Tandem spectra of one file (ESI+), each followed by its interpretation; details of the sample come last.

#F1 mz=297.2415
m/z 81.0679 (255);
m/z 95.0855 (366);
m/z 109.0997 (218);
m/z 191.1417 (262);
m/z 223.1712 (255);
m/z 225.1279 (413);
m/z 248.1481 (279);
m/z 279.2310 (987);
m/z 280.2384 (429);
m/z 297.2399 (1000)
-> Composition C18H33O3+; not identified further. tR 5.8 min.

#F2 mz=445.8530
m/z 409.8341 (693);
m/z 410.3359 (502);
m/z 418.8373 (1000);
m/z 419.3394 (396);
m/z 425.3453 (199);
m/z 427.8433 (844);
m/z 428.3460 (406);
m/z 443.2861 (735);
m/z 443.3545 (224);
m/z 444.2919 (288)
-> Mass differences fit H2O to 427.8433. tR 5.8 min.

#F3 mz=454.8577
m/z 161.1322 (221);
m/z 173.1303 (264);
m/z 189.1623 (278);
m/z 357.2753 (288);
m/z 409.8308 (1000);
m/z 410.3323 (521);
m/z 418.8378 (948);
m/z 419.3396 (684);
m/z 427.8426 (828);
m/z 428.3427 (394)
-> Mass differences fit 2 H2O to 418.8378. Fragments with one fitting formula: 161.1322 C12H17+. tR 5.8 min.

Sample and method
Species: Mus musculus
Acquired on: Bruker impact HD (Q-TOF)
Preparation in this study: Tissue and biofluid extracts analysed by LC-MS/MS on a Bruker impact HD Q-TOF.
Treatment: saline (vehicle control)
Material: feces
Time: embryonic day 17.5
Data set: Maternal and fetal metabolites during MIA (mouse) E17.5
